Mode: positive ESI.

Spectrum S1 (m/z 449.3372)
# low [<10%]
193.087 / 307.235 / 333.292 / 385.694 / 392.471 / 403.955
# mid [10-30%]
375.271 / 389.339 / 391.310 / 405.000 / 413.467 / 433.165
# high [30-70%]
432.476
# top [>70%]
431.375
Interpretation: Tentative composition C26H45N2O4+. A better scan would help confirm this. RT 33.6 min.

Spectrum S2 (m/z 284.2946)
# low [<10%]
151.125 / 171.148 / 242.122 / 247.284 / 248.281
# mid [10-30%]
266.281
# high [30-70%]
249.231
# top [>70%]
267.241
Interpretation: Tentative composition C18H38NO+. A better scan would help confirm this. RT 33.1 min.

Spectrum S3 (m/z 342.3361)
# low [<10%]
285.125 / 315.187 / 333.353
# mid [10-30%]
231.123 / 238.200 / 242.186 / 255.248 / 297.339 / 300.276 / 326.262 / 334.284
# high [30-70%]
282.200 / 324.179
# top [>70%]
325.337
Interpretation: Tentative composition C21H44NO2+. RT 32.7 min.

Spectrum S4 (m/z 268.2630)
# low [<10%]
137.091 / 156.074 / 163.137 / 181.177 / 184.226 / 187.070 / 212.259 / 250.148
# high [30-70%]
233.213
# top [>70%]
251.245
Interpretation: The ion is C17H34NO+. A better scan would help confirm this. Much of the strong signal is not assigned to this ion. RT 32.9 min.

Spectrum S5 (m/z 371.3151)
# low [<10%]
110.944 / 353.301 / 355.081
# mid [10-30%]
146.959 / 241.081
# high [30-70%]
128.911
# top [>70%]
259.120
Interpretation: The ion is C22H43O4+. A better scan would help confirm this. Much of the strong signal is not assigned to this ion. RT 33.4 min.

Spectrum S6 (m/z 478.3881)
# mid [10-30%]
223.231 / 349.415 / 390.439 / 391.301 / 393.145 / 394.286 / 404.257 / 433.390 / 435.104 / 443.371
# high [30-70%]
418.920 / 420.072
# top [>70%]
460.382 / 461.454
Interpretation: Tentative composition C29H52NO4+. RT 32.6 min.

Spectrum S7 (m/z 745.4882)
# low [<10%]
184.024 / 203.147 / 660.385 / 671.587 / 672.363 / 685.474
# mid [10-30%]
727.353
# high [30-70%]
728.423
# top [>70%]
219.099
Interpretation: C44H65N4O6+; most likely C44H61N3O6 as [M+NH4]+. No structure assigned. Another ion of the same compound would help confirm this. RT 32.2 min.
Peak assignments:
  219.099 = C11H13N3O2+•

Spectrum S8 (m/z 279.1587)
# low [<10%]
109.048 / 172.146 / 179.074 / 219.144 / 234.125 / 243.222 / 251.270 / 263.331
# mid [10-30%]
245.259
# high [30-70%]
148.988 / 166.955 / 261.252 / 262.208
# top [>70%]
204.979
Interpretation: The ion is C16H23O4+. A better scan would help confirm this. Much of the strong signal is not assigned to this ion. RT 33.4 min.

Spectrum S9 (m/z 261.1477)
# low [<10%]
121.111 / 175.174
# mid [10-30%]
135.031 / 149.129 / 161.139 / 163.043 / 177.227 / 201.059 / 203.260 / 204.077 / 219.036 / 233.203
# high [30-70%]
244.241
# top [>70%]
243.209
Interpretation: The ion is C16H21O3+. A better scan would help confirm this. Much of the strong signal is not assigned to this ion. RT 32.6 min.

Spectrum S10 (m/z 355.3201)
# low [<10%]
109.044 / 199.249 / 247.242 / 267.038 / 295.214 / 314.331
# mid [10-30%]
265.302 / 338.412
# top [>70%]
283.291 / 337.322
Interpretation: The ion is C22H43O3+. A better scan would help confirm this. Much of the strong signal is not assigned to this ion. RT 33.2 min.

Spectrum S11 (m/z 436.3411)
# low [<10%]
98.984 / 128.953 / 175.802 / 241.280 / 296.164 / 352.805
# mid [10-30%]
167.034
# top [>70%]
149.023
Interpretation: C26H46NO4+; most likely C26H42O4 as [M+NH4]+. No structure assigned. RT 32.4 min.
Peak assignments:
  149.023 = C8H5O3+
  167.034 = C8H7O4+
Candidates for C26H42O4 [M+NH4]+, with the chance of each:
  Dinonyl phthalate, CCCCCCCCCOC(=O)c1ccccc1C(=O)OCCCCCCCCC: 0.10
  dinonan-2-yl benzene-1,3-dicarboxylate, CCCCCCCC(C)OC(=O)c1cccc(C(=O)OC(C)CCCCCCC)c1: 0.03
  Di(2,6-dimethyl-4-heptyl) phthalate, CC(C)CC(CC(C)C)OC(=O)c1ccccc1C(=O)OC(CC(C)C)CC(C)C: 0.03
  other: 0.84

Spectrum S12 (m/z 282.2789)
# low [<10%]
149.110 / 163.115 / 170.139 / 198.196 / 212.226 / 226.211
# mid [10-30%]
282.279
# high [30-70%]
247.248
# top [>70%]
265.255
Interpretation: Tentative composition C18H36NO+. RT 33.5 min.

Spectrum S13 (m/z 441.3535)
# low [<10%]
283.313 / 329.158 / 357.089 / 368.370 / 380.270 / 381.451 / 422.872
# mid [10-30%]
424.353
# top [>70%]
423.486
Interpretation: Tentative composition C24H50NaO5+. Another ion of the same compound would help confirm this. RT 33.3 min.

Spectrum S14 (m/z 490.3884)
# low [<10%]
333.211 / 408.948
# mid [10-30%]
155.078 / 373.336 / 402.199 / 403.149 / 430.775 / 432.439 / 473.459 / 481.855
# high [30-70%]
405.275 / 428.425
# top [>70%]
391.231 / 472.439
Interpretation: Tentative composition C30H52NO4+. Much of the strong signal is not assigned to this ion. RT 32.6 min.

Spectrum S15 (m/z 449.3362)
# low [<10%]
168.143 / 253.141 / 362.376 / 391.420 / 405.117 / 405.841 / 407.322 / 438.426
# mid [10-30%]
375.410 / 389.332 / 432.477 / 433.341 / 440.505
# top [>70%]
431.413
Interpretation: Tentative composition C26H45N2O4+. A better scan would help confirm this. RT 32.5 min.

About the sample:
Source: Homo sapiens
MS platform: LTQ Orbitrap Velos
Time: 3 hours
Treatment: MERS-CoV expressing RFP infection
Material: Calu-3 2B4 cells
Method: lipidomics, positive mode
Title: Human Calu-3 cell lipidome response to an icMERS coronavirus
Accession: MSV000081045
